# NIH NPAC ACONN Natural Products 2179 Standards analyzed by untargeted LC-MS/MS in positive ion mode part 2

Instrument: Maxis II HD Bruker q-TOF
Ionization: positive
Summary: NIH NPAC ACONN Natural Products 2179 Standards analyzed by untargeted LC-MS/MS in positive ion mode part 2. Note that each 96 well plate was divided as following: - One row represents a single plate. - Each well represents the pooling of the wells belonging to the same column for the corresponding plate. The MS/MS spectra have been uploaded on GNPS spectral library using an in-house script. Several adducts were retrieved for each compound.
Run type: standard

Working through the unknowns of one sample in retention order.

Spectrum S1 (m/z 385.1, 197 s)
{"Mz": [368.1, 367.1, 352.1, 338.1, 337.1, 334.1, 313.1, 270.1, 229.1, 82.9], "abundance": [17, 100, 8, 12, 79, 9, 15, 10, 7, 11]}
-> Tentative composition C21H21O7+. Confidence 0.59.

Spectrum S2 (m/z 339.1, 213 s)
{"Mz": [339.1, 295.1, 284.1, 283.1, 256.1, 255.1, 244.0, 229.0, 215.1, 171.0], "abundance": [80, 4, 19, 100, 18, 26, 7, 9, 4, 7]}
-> C20H19O5+; most likely C20H18O5 as [M+H]+. No structure assigned. Confidence 0.84.

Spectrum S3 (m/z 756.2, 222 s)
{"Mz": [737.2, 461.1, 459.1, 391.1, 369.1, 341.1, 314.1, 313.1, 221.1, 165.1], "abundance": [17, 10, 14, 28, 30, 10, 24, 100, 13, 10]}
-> Tentative composition C33H42NO19+. Confidence 0.59.

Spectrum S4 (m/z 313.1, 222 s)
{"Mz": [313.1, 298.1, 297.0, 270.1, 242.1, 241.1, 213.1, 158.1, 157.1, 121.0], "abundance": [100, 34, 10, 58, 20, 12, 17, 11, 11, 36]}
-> Tentative composition C17H13O6+. Class: Flavonoids. Confidence 0.90.

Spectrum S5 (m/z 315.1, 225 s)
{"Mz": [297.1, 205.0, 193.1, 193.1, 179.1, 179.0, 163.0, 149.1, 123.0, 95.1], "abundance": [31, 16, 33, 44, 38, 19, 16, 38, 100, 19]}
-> Tentative composition C17H15O6+. Confidence 0.82.

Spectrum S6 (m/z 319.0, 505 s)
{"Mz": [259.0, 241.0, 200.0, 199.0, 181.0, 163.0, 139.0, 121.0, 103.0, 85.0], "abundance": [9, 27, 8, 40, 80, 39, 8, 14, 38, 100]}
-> Reads as inorganic or metal-containing ion. Confidence 0.80.
